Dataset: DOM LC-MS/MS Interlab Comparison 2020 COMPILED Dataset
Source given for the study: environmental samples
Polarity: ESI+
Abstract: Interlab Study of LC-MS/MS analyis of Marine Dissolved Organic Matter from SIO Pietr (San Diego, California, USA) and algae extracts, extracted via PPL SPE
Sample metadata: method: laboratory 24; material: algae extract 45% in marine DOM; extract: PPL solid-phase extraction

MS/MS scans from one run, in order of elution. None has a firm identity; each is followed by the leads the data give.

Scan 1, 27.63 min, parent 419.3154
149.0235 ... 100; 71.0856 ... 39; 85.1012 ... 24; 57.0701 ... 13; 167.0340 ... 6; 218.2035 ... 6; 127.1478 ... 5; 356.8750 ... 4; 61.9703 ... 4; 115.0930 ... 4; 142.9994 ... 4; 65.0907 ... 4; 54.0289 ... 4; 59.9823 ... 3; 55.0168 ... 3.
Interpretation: Candidate ion formulas, none certain: C26H43O4+ (67% of fragment height). If C26H43O4+: main product ions: 167.0340 C8H7O4+, 149.0235 C8H5O3+, 127.1478 C9H19+, 85.1012 C6H13+, 71.0856 C5H11+, 57.0701 C4H9+. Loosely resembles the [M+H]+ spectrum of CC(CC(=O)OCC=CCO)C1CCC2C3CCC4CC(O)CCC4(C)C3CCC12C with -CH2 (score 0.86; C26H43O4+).

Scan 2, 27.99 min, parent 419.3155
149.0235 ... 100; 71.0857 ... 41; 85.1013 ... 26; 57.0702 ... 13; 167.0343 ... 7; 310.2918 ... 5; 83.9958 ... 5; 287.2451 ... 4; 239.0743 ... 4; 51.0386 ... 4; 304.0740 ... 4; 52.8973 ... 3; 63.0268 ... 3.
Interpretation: Candidate ion formulas, none certain: C26H43O4+ (64% of fragment height). Top candidate: [M+H]+ of C26H42O4. If C26H43O4+: fragment formulas: 167.0343 C8H7O4+, 149.0235 C8H5O3+, 85.1013 C6H13+, 71.0857 C5H11+, 57.0702 C4H9+.

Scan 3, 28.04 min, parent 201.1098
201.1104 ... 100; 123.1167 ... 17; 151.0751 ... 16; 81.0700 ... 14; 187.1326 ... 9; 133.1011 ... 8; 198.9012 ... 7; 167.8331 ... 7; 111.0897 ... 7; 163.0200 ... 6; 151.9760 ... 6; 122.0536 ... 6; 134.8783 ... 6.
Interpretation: Tentative composition C8H18NaO4+. This spectrum alone may not be enough to confirm it.

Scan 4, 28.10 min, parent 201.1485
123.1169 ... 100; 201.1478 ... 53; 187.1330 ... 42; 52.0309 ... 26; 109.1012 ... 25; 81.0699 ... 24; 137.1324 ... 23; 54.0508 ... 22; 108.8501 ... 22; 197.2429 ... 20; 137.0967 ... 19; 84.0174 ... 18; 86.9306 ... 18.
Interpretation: C11H21O3+; most likely C11H20O3 as [M+H]+. No structure assigned.
Peaks:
  81.0699: C6H9+
  109.1012: C8H13+ loss of C3H8O3
  123.1169: C9H15+ loss of C2H6O3
  137.0967: C9H13O+ loss of C2H8O2
  137.1324: C10H17+ loss of CH2O2 + H2O
  187.1330: C10H19O3+ loss of CH2
  201.1478: C11H21O3+ (precursor)

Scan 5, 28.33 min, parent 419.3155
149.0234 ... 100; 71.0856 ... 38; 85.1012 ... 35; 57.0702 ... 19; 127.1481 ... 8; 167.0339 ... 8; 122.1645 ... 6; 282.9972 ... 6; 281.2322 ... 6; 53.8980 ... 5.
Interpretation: Candidate ion formulas, none certain: C26H43O4+ (77% of fragment height). If C26H43O4+: peaks explained: 167.0339 C8H7O4+, 149.0234 C8H5O3+, 127.1481 C9H19+, 85.1012 C6H13+, 71.0856 C5H11+, 57.0702 C4H9+. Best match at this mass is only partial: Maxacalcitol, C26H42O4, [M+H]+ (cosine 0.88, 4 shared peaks). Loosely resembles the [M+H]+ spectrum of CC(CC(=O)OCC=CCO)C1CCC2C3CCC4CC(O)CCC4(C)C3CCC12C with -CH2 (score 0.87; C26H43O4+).

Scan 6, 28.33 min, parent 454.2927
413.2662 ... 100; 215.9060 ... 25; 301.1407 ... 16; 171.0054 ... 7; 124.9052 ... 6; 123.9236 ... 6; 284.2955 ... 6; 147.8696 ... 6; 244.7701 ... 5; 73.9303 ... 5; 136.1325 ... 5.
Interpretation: Tentative composition C21H45NO7P+. A better scan would help confirm this.
Peaks:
  171.0054: C3H8O6P+
  284.2955: C18H38NO+
  301.1407: C11H26O7P+
  413.2662: C19H42O7P+ loss of C2H3N

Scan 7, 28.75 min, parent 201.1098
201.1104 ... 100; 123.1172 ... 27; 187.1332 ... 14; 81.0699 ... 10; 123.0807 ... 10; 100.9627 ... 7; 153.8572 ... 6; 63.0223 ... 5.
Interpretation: Tentative composition C8H18NaO4+. A better scan would help confirm this.

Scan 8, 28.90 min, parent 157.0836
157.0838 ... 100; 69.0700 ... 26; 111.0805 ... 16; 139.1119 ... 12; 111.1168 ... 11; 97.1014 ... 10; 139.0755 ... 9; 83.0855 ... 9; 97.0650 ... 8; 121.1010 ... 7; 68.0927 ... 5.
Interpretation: C6H14NaO3+; most likely C6H14O3 as [M+Na]+. No structure assigned.

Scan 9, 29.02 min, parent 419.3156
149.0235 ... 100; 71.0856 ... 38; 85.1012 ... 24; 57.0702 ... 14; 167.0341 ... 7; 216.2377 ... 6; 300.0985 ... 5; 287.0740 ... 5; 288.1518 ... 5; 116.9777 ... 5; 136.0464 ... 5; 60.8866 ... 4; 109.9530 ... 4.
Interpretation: Candidate ion formulas, none certain: C26H43O4+ (61% of fragment height). Top candidate: [M+H]+ of C26H42O4. If C26H43O4+: fragments: 167.0341 C8H7O4+, 149.0235 C8H5O3+, 85.1012 C6H13+, 71.0856 C5H11+, 57.0702 C4H9+. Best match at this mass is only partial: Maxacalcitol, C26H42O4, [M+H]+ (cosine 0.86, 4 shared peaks).

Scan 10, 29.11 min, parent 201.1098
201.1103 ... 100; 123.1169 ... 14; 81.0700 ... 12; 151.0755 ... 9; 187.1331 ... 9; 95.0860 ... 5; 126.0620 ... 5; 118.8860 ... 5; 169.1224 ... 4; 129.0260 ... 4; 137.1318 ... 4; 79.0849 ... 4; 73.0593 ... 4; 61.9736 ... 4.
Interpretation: Tentative composition C8H18NaO4+. This spectrum alone may not be enough to confirm it.

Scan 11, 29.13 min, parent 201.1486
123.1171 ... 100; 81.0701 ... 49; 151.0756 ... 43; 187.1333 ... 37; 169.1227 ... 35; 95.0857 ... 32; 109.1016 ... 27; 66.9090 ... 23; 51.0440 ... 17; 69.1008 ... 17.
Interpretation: C11H21O3+; most likely C11H20O3 as [M+H]+. No structure assigned.
Peaks:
  81.0701: C6H9+
  95.0857: C7H11+
  109.1016: C8H13+ loss of C3H8O3
  123.1171: C9H15+ loss of C2H6O3
  169.1227: C10H17O2+ loss of CH4O
  187.1333: C10H19O3+ loss of CH2

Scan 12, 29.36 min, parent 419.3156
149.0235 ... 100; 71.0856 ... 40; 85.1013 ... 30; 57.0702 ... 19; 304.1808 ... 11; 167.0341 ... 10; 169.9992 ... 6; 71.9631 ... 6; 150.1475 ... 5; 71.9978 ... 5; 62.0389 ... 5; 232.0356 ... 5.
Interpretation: Candidate ion formulas, none certain: C26H43O4+ (63% of fragment height). Top candidate: [M+H]+ of C26H42O4. If C26H43O4+: fragment formulas: 167.0341 C8H7O4+, 149.0235 C8H5O3+, 85.1013 C6H13+, 71.0856 C5H11+, 57.0702 C4H9+.

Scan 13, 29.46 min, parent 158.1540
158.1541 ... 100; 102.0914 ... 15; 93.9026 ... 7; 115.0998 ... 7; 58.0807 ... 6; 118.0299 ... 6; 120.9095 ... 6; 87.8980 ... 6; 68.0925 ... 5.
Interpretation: C9H20NO+; most likely C9H19NO as [M+H]+. No structure assigned.

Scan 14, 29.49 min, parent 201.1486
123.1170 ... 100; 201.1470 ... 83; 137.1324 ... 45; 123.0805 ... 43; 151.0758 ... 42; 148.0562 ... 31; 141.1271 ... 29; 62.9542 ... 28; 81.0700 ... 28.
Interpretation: C11H21O3+; most likely C11H20O3 as [M+H]+. No structure assigned.
Peaks:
  81.0700: C6H9+
  123.0805: C8H11O+ loss of C3H10O2
  123.1170: C9H15+ loss of C2H6O3
  137.1324: C10H17+ loss of CH2O2 + H2O
  141.1271: C9H17O+ loss of C2H4O2
  201.1470: C11H21O3+ (precursor)

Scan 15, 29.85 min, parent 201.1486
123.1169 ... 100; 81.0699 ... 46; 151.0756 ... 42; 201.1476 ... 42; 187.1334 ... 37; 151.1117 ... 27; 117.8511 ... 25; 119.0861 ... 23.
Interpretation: C11H21O3+; most likely C11H20O3 as [M+H]+. No structure assigned.
Peaks:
  81.0699: C6H9+
  119.0861: C9H11+ loss of C2H10O3
  123.1169: C9H15+ loss of C2H6O3
  151.1117: C10H15O+ loss of CH6O2
  187.1334: C10H19O3+ loss of CH2
  201.1476: C11H21O3+ (precursor)

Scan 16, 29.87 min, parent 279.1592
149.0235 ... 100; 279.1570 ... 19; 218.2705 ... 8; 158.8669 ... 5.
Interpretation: C16H23O4+; most likely C16H22O4 as [M+H]+. No structure assigned.
Peaks:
  149.0235: C8H5O3+
  279.1570: C16H23O4+ (precursor)
Ranked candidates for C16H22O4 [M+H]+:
  0.26 Dibutyl phthalate, CCCCOC(=O)c1ccccc1C(=O)OCCCC
  0.06 Octyl hydrogen phthalate, CCCCCCCCOC(=O)c1ccccc1C(=O)O
  0.06 Diisobutyl phthalate, CC(C)COC(=O)c1ccccc1C(=O)OCC(C)C
  0.62 not listed

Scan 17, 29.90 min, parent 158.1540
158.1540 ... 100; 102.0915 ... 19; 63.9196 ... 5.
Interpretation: C9H20NO+; most likely C9H19NO as [M+H]+. No structure assigned. A better scan would help confirm this.
Peaks:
  102.0915: C5H12NO+ loss of C4H8
  158.1540: C9H20NO+ (precursor)

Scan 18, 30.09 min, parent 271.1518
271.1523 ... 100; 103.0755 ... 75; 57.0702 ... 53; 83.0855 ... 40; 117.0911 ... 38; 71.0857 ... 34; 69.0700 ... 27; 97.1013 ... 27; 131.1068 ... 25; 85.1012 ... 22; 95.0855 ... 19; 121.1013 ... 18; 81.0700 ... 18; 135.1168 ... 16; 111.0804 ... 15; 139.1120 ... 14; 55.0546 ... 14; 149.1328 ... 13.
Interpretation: Fragments with one fitting formula: 135.1168 C10H15+, 131.1068 C7H15O2+, 121.1013 C9H13+, 117.0911 C6H13O2+, 103.0755 C5H11O2+, 97.1013 C7H13+, 95.0855 C7H11+, 85.1012 C6H13+, 83.0855 C6H11+, 81.0700 C6H9+, 71.0857 C5H11+, 69.0700 C5H9+, 57.0702 C4H9+, 55.0546 C4H7+. Candidate ion formulas, none certain: C12H24NaO5+ (100% of fragment height).

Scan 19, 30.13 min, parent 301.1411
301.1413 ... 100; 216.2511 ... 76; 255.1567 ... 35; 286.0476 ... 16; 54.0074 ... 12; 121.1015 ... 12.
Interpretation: The ion is C16H22NaO4+. This ion alone may not settle the call.

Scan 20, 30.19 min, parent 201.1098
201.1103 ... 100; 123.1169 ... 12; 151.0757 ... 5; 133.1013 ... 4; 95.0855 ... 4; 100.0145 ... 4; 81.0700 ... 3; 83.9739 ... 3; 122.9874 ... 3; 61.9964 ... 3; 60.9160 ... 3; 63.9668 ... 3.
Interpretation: Tentative composition C8H18NaO4+. A better scan would help confirm this.

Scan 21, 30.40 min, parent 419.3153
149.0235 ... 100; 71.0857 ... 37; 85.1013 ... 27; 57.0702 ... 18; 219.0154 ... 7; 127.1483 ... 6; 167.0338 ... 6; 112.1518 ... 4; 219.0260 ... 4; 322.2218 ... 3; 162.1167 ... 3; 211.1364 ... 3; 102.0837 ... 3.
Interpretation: Candidate ion formulas, none certain: C26H43O4+ (66% of fragment height). If C26H43O4+: fragment formulas: 167.0338 C8H7O4+, 149.0235 C8H5O3+, 127.1483 C9H19+, 85.1013 C6H13+, 71.0857 C5H11+, 57.0702 C4H9+. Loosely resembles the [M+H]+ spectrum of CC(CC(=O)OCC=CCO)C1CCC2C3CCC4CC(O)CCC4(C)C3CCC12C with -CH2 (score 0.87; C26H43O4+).

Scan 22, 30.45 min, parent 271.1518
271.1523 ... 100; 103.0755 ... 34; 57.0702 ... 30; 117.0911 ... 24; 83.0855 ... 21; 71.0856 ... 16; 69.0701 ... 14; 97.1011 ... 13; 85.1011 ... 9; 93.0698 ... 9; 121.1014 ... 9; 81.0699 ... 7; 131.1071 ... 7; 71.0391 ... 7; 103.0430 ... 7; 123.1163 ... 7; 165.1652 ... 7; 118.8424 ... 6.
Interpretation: Fragments with one fitting formula: 131.1071 C7H15O2+, 121.1014 C9H13+, 117.0911 C6H13O2+, 103.0755 C5H11O2+, 97.1011 C7H13+, 93.0698 C7H9+, 85.1011 C6H13+, 83.0855 C6H11+, 81.0699 C6H9+, 71.0856 C5H11+, 69.0701 C5H9+, 57.0702 C4H9+. Candidate ion formulas, none certain: C12H24NaO5+ (78% of fragment height).

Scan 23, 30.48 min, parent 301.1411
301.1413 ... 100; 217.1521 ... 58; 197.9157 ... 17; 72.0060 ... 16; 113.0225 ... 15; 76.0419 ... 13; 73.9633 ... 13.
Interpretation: The ion is C16H22NaO4+. This ion alone may not settle the call.

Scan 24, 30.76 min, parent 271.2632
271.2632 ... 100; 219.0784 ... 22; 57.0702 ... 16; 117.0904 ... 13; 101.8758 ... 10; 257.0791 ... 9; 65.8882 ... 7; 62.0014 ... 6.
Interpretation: C17H35O2+; most likely C17H34O2 as [M+H]+. No structure assigned.

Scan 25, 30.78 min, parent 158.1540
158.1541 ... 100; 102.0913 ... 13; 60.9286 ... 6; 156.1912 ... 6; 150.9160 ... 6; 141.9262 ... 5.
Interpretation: C9H20NO+; most likely C9H19NO as [M+H]+. No structure assigned.
